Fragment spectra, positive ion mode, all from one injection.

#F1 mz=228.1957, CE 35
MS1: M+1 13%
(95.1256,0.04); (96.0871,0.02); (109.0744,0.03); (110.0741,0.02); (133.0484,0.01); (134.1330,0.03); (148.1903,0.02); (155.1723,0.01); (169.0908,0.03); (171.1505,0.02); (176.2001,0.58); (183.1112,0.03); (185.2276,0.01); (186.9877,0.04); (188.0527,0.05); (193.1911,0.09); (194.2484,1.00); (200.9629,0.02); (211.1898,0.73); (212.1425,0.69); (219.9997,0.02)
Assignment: Tentative composition C13H26NO2+. A better scan would help confirm this. Some main peaks are unassigned, so the spectrum may be mixed. Eluted at 35.9 min.

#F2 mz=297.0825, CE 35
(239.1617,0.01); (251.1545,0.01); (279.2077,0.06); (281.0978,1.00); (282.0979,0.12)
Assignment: Reads as siloxane background ion. A better scan would help confirm this. Eluted at 35.9 min.

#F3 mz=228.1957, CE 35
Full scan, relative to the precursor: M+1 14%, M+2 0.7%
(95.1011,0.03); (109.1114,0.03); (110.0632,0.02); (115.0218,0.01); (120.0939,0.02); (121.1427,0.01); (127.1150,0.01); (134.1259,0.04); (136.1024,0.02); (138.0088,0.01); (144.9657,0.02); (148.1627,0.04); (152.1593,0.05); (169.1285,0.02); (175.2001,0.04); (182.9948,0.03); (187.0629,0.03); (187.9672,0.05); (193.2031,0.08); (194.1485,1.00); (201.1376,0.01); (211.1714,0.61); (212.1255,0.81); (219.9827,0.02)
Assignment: Tentative composition C13H26NO2+. A better scan would help confirm this. Some main peaks are unassigned, so the spectrum may be mixed. Eluted at 35.9 min.

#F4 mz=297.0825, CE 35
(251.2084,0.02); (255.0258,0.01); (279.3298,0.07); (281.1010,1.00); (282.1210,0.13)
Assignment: Reads as siloxane background ion. A better scan would help confirm this. Eluted at 35.9 min.

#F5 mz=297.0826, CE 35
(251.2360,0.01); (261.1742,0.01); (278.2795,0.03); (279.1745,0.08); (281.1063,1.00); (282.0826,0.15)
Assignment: Reads as siloxane background ion. A better scan would help confirm this. Eluted at 36.0 min.

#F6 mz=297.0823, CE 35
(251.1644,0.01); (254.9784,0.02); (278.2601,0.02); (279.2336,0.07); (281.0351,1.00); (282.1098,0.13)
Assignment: Reads as siloxane background ion. A better scan would help confirm this. Eluted at 36.0 min.

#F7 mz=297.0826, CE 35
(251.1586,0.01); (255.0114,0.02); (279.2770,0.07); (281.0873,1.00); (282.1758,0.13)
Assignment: Reads as siloxane background ion. A better scan would help confirm this. Eluted at 36.1 min.

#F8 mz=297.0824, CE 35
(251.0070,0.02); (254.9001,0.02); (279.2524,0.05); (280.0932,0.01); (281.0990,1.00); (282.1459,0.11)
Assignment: Reads as siloxane background ion. A better scan would help confirm this. Eluted at 36.1 min.

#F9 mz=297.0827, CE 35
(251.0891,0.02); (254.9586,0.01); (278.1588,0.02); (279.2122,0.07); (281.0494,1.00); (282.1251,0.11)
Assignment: Reads as siloxane background ion. A better scan would help confirm this. Eluted at 36.1 min.

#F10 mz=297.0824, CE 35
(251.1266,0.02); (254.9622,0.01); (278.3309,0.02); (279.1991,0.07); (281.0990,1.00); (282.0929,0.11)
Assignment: Reads as siloxane background ion. A better scan would help confirm this. Eluted at 36.2 min.

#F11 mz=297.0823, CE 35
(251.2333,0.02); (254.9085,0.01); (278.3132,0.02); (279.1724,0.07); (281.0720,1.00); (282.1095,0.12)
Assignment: Reads as siloxane background ion. A better scan would help confirm this. Eluted at 36.2 min.

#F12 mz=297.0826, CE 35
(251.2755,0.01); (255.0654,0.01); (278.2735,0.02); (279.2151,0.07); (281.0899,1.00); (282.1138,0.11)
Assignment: Reads as siloxane background ion. A better scan would help confirm this. Eluted at 36.3 min.

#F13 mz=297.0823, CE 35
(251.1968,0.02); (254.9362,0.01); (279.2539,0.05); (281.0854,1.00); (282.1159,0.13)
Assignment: Reads as siloxane background ion. A better scan would help confirm this. Eluted at 36.4 min.

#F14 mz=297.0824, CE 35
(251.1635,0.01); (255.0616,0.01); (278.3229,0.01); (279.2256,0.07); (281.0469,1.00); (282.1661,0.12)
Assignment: Reads as siloxane background ion. A better scan would help confirm this. Eluted at 36.4 min.

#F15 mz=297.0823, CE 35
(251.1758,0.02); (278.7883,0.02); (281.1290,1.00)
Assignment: Reads as siloxane background ion. A better scan would help confirm this. Eluted at 37.3 min.

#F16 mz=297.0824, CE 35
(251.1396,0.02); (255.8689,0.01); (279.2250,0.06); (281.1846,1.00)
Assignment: Reads as siloxane background ion. A better scan would help confirm this. Eluted at 37.4 min.

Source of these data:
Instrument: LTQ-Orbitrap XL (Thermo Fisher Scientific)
Sample metadata: blank or medium control
Study: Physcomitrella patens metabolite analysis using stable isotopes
